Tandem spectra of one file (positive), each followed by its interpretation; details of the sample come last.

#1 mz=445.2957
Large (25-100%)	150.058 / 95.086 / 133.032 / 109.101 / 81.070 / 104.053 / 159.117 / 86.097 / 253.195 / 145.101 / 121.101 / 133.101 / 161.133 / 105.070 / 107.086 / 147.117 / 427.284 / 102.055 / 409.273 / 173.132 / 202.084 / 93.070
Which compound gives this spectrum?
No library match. No formula scored well. Mass differences fit H2O to 427.284, 2 H2O to 409.273. By mass alone: 159.117 C12H15+, 145.101 C11H13+, 133.101 C10H13+, 121.101 C9H13+, 109.101 C8H13+, 95.086 C7H11+, 86.097 C5H12N+, 81.070 C6H9+. tR 3.9 min.

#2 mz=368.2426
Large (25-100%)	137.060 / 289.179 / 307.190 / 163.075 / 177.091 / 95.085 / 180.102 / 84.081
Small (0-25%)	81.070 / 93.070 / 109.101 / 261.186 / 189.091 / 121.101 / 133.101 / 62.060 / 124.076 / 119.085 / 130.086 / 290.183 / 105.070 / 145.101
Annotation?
Tentative composition C20H34NO5+. This ion alone may not settle the call. tR 3.9 min.

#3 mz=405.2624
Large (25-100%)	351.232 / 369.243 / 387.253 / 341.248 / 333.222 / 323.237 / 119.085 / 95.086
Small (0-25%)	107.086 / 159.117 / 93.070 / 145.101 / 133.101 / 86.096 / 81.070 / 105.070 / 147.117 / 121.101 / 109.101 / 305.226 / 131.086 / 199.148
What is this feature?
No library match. No formula scored well. Mass differences fit H2O to 387.253, 3 H2O to 351.232, CH2O2 + H2O to 341.248. By mass alone: 159.117 C12H15+, 145.101 C11H13+, 133.101 C10H13+, 119.085 C9H11+, 107.086 C8H11+, 95.086 C7H11+, 93.070 C7H9+, 86.096 C5H12N+. tR 3.9 min.

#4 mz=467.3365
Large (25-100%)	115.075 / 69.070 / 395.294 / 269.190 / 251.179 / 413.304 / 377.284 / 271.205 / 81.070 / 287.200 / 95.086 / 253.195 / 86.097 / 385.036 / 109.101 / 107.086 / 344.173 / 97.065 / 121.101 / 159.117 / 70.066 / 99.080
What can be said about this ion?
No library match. No formula scored well. Mass differences fit 3 H2O to 413.304. By mass alone: 121.101 C9H13+, 109.101 C8H13+, 107.086 C8H11+, 97.065 C6H9O+, 95.086 C7H11+, 86.097 C5H12N+, 81.070 C6H9+, 69.070 C5H9+. tR 3.8 min.

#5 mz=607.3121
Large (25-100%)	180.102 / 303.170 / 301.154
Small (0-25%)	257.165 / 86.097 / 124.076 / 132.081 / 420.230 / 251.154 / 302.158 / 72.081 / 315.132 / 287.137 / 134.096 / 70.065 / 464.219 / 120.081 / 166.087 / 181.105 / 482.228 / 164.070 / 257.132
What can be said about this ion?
C33H43N4O7+; most likely C33H42N4O7 as [M+H]+. No structure assigned. Class: Tetrapyrroles and derivatives. tR 3.9 min.

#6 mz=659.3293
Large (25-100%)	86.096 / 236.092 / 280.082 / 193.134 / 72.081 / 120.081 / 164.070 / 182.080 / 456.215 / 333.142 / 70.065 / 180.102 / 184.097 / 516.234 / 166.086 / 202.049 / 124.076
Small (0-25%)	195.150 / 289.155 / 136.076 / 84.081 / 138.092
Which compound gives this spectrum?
Tentative composition C33H47N4O10+. tR 3.9 min.

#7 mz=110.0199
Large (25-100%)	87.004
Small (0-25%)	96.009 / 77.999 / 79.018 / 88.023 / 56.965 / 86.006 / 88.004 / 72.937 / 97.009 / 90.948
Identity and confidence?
Reads as magnesium adduct ion (MgC2H7O2Na+). tR 3.9 min.

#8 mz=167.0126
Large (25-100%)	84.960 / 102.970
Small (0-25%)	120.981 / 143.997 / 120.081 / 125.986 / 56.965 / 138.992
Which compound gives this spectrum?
Reads as inorganic or metal-containing ion. tR 3.9 min.
